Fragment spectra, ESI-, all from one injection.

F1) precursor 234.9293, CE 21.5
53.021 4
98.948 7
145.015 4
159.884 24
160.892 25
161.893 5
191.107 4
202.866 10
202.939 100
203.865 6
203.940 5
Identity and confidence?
Likely inorganic or metal-containing ion. (p = 0.80). Eluted at 31.6 min.

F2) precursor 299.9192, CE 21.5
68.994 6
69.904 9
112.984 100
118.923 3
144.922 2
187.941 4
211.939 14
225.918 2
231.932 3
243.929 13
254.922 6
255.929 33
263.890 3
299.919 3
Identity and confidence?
Likely inorganic or metal-containing ion. (p = 0.80). Eluted at 31.6 min.

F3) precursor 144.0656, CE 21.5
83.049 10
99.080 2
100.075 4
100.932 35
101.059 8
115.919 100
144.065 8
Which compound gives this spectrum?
Likely inorganic or metal-containing ion. (p = 0.80). Eluted at 31.6 min.

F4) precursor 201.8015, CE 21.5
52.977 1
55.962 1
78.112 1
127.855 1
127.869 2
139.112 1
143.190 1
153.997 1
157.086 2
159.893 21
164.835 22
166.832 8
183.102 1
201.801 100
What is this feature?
Likely inorganic or metal-containing ion. (p = 0.80). Eluted at 31.5 min.

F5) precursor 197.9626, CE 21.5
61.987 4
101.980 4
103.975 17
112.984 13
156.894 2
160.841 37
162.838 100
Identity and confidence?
Likely inorganic or metal-containing ion. (p = 0.80) The spectrum may be mixed. Eluted at 31.5 min.

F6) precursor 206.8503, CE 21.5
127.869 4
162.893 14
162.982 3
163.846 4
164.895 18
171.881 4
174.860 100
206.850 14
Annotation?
Likely inorganic or metal-containing ion. (p = 0.80) The spectrum may be mixed. Eluted at 31.6 min.

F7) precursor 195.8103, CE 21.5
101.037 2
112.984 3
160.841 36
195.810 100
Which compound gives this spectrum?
Likely inorganic or metal-containing ion. (p = 0.65). Eluted at 31.6 min.

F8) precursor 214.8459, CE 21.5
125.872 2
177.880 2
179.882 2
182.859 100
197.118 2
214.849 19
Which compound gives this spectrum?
Likely inorganic or metal-containing ion. This scan alone may not settle the call. (p = 0.78) The spectrum may be mixed. Eluted at 31.6 min.

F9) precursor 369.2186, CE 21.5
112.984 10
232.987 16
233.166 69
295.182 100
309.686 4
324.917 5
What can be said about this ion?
Tentative composition C22H29N2O3-. This ion alone may not settle the call. (p = 0.63). Eluted at 31.6 min.
Peaks:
- 233.166 C14H21N2O-
- 295.182 C19H23N2O- (loss of C3H6O2)

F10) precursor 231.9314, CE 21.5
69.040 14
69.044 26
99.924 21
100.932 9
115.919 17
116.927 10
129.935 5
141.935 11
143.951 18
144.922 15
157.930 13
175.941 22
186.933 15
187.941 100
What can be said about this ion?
Likely inorganic or metal-containing ion. (p = 0.80). Eluted at 31.5 min.

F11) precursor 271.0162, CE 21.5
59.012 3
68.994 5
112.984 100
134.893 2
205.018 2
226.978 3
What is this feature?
Likely inorganic or metal-containing ion. (p = 0.80). Eluted at 31.5 min.

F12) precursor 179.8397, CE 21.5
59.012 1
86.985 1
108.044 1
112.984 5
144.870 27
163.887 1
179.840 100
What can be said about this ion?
Likely inorganic or metal-containing ion. (p = 0.80). Eluted at 31.6 min.

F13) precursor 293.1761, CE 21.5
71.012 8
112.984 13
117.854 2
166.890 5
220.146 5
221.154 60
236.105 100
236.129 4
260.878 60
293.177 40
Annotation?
Likely formula C17H26O4 ([M-H]-, ion C17H25O4-). This scan alone may not settle the call. (p = 0.86). Eluted at 31.6 min.
Peaks:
- 221.154 C14H21O2- (loss of C3H4O2)
- 236.105 C13H16O4-•
- 293.177 C17H25O4- (precursor)

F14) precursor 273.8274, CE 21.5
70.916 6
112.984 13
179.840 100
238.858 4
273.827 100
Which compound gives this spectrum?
Likely inorganic or metal-containing ion. This scan alone may not settle the call. (p = 0.78). Eluted at 31.6 min.

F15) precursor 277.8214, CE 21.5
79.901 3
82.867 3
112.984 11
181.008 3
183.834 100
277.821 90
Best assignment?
Likely inorganic or metal-containing ion. This scan alone may not settle the call. (p = 0.78). Eluted at 31.6 min.

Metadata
Organism: Solanum lycopersicum
MS platform: Thermo Q Exactive Plus Orbitrap
Sample metadata: method: C30 reversed phase, negative mode; strain: Moneymaker; extract: isopropanol/chloroform/methanol lipid extraction; treatment: control (no waterlogging); material: roots
Dataset: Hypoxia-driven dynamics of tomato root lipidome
